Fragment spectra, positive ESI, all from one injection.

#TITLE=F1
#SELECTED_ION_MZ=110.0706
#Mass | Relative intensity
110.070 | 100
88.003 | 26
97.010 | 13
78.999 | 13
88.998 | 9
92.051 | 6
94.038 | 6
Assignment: Ion C5H8N3+, likely [M+H]+ of C5H7N3; structure open. Retention time: 9.2 min.

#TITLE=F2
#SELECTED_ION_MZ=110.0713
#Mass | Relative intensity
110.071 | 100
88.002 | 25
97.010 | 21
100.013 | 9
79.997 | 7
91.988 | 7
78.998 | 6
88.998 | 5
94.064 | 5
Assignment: Ion C5H8N3+, likely [M+H]+ of C5H7N3; structure open. Retention time: 9.1 min.

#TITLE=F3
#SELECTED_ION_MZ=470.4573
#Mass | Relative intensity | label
358.332 | 100 | C21H44NO3+
470.457 | 94 | C29H60NO3+ precursor
467.537 | 30 | 
340.321 | 24 | C21H42NO2+
359.335 | 20 | 
116.070 | 15 | C5H10NO2+
298.310 | 14 | C19H40NO+
452.448 | 12 | 
356.316 | 12 | C21H42NO3+
341.322 | 9 | 
468.536 | 8 | 
280.300 | 6 | C19H38N+
468.452 | 4 | 
284.293 | 4 | C18H38NO+
453.462 | 4 | 
Assignment: Tentative composition C29H60NO3+. Retention time: 9.1 min.

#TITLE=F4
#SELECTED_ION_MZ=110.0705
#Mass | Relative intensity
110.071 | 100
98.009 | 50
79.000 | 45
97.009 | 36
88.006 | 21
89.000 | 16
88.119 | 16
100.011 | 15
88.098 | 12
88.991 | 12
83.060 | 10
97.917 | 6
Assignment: Tentative composition C5H8N3+. A better scan would help confirm this. Retention time: 9.2 min.

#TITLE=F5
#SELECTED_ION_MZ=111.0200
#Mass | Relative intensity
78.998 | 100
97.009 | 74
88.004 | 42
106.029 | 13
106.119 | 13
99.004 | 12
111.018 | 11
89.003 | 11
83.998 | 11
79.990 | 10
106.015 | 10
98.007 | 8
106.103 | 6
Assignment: Tentative composition C2H8O3P+. A better scan would help confirm this. Some main peaks are unassigned, so the spectrum may be mixed. Retention time: 8.8 min.

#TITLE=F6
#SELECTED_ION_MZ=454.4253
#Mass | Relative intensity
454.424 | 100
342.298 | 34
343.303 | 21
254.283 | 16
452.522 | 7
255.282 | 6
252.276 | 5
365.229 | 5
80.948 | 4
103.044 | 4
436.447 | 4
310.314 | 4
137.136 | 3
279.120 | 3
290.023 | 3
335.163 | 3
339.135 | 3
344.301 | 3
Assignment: Tentative composition C28H56NO3+. Retention time: 9.3 min.

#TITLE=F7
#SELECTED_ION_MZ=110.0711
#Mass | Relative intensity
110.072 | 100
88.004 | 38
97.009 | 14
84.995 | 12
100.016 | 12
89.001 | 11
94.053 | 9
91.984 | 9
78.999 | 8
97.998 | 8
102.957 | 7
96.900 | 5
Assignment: The ion is C5H8N3+. A better scan would help confirm this. Retention time: 9.1 min.

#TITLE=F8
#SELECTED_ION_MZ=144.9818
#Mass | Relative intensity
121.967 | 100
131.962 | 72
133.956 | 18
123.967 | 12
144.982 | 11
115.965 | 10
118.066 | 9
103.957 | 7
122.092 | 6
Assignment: Reads as inorganic or metal-containing ion. Retention time: 9.3 min.

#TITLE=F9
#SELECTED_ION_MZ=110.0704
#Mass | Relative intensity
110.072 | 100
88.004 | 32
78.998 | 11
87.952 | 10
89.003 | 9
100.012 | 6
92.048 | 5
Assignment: The ion is C5H8N3+. A better scan would help confirm this. Retention time: 9.2 min.

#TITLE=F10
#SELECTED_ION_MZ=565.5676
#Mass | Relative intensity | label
565.567 | 100 | C36H73N2O2+ precursor
310.311 | 97 | C20H40NO+
282.279 | 92 | C18H36NO+
299.307 | 60 | C18H39N2O+
327.337 | 53 | C20H43N2O+
281.296 | 33 | C18H37N2+
309.327 | 28 | C20H41N2+
311.314 | 21 | 
283.283 | 17 | 
328.338 | 13 | 
300.309 | 9 | 
Assignment: Likely N-[2-(hexadecanoylamino)ethyl]octadecanamide, CCCCCCCCCCCCCCCCCC(=O)NCCNC(=O)CCCCCCCCCCCCCCC or a close isomer (C36H72N2O2, [M+H]+). Class: Fatty Acyls. Retention time: 9.6 min.
Chance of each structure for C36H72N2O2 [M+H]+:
  N-[2-(hexadecanoylamino)ethyl]octadecanamide, CCCCCCCCCCCCCCCCCC(=O)NCCNC(=O)CCCCCCCCCCCCCCC: 73%
  something else: 27%

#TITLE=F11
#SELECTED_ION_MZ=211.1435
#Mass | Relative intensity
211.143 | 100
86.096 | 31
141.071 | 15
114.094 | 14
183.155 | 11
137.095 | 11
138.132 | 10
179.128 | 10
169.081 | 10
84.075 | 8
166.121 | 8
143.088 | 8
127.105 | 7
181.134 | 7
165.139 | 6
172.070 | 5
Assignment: Ion C11H19N2O2+, likely [M+H]+ of C11H18N2O2; structure open. Retention time: 8.6 min.

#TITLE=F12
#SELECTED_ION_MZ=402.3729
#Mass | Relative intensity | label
402.372 | 100 | C27H48NO+ precursor
150.092 | 11 | C9H12NO+
190.898 | 4 | 
105.070 | 4 | C8H9+
133.086 | 1 | 
400.345 | 1 | 
327.832 | 1 | 
119.088 | 1 | 
117.057 | 1 | 
151.090 | 1 | 
188.907 | 1 | 
150.053 | 1 | 
172.086 | 1 | 
184.890 | 1 | 
352.833 | 1 | 
315.987 | 1 | 
357.057 | 1 | 
291.980 | 1 | 
Assignment: [M+H]+ of C27H47NO; a weak lead is N-octadecyl-3-phenylpropanamide, CCCCCCCCCCCCCCCCCCNC(=O)CCc1ccccc1 or something close to it. Retention time: 8.5 min.
Chance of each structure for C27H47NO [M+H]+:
  N-octadecyl-3-phenylpropanamide, CCCCCCCCCCCCCCCCCCNC(=O)CCc1ccccc1: 60%
  something else: 40%

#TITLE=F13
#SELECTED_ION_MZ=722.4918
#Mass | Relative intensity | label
685.436 | 100 | 
663.455 | 61 | C42H64O4P+ (loss of C2H5NO)
495.267 | 44 | C30H40O4P+
439.203 | 29 | C26H32O4P+
664.457 | 26 | 
686.439 | 24 | 
607.392 | 20 | 
327.079 | 17 | 
496.270 | 13 | 
383.140 | 10 | 
551.329 | 10 | C34H48O4P+
440.206 | 8 | 
608.394 | 7 | 
251.046 | 7 | C12H12O4P+
665.459 | 5 | 
Assignment: Tentative composition C44H69NO5P+. Retention time: 9.5 min.

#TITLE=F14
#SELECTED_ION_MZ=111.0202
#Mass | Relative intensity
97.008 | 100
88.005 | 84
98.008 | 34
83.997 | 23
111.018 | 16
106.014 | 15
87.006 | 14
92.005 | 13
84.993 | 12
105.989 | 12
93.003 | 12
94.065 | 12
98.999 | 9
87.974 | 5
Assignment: Tentative composition C2H8O3P+. A better scan would help confirm this. Some main peaks are unassigned, so the spectrum may be mixed. Retention time: 8.9 min.

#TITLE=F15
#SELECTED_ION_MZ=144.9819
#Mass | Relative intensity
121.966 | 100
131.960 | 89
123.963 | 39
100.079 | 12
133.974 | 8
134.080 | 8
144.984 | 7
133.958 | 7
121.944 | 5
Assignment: Reads as inorganic or metal-containing ion. Retention time: 9.3 min.

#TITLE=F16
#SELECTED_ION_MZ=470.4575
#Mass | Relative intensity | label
470.455 | 100 | C29H60NO3+ precursor
358.332 | 93 | C21H44NO3+
340.321 | 37 | C21H42NO2+
467.539 | 33 | 
116.070 | 24 | C5H10NO2+
359.337 | 21 | 
298.311 | 21 | C19H40NO+
452.450 | 15 | 
341.328 | 7 | 
468.534 | 7 | 
453.448 | 5 | 
280.299 | 5 | C19H38N+
299.318 | 4 | 
Assignment: Tentative composition C29H60NO3+. Retention time: 9.1 min.

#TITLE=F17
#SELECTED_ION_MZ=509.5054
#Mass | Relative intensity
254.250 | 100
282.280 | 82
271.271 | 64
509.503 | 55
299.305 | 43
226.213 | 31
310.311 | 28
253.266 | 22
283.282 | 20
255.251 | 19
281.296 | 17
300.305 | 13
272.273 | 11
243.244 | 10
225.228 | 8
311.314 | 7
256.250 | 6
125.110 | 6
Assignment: The ion is C32H65N2O2+. A better scan would help confirm this. Retention time: 9.3 min.

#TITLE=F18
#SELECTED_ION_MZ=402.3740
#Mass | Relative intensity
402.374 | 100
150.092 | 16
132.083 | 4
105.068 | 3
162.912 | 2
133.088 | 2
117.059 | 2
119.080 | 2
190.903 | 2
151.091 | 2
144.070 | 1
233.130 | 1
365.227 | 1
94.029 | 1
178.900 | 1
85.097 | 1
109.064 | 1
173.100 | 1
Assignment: Tentative composition C27H48NO+. Retention time: 8.5 min.

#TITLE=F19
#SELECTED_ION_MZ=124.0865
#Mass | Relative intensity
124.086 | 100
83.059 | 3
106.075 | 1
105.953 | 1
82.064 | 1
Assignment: The ion is C6H10N3+. A better scan would help confirm this. Retention time: 8.5 min.

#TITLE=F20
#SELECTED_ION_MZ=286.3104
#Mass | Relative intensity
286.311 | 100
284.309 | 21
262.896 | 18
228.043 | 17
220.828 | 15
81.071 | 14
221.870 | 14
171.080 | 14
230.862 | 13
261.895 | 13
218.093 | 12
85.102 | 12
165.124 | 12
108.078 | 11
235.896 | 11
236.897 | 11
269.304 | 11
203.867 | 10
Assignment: Tentative composition C18H40NO+. Some main peaks are unassigned, so the spectrum may be mixed. Retention time: 8.9 min.

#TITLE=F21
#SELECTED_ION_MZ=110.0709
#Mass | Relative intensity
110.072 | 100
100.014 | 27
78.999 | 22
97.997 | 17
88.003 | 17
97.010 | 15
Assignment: Tentative composition C5H8N3+. Retention time: 8.9 min.

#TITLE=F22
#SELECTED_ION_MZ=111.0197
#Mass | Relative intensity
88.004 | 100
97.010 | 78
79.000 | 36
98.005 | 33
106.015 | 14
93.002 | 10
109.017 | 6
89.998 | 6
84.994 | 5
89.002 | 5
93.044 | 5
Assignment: Tentative composition C2H8O3P+. A better scan would help confirm this. Some main peaks are unassigned, so the spectrum may be mixed. Retention time: 8.7 min.

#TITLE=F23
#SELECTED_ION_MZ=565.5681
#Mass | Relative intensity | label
310.311 | 100 | C20H40NO+
282.280 | 90 | C18H36NO+
565.566 | 56 | C36H73N2O2+ precursor
327.336 | 45 | C20H43N2O+
299.307 | 32 | 
309.329 | 24 | 
281.296 | 22 | C18H37N2+
311.316 | 20 | 
283.283 | 18 | 
328.342 | 13 | 
300.307 | 6 | 
Assignment: Likely N-[2-(hexadecanoylamino)ethyl]octadecanamide, CCCCCCCCCCCCCCCCCC(=O)NCCNC(=O)CCCCCCCCCCCCCCC or a close isomer (C36H72N2O2, [M+H]+). Retention time: 9.5 min.
Chance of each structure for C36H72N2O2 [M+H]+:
  N-[2-(hexadecanoylamino)ethyl]octadecanamide, CCCCCCCCCCCCCCCCCC(=O)NCCNC(=O)CCCCCCCCCCCCCCC: 72%
  something else: 28%

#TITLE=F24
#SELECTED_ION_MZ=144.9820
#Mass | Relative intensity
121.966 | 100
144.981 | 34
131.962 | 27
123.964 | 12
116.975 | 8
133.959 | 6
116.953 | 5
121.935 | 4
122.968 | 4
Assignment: Reads as inorganic or metal-containing ion. Retention time: 9.3 min.

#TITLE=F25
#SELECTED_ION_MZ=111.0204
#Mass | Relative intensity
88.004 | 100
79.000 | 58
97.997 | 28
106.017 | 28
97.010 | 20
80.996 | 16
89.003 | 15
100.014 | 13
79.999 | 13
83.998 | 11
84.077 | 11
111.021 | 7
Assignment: Tentative composition C2H8O3P+. A better scan would help confirm this. Some main peaks are unassigned, so the spectrum may be mixed. Retention time: 8.8 min.

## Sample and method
Species named by the depositors: Homo sapiens
MS platform: maXis
Study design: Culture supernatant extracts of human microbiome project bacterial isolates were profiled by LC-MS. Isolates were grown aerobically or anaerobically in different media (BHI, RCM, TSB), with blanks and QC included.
Extract: SPE, 100% methanol elution
Setting: aerobic
Strain: Lactobacillus rhamnosus LMS2-1
Method: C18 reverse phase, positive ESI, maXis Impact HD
Medium: reinforced clostridial medium
Material: culture supernatant
Study: HMP cultures full set
Repository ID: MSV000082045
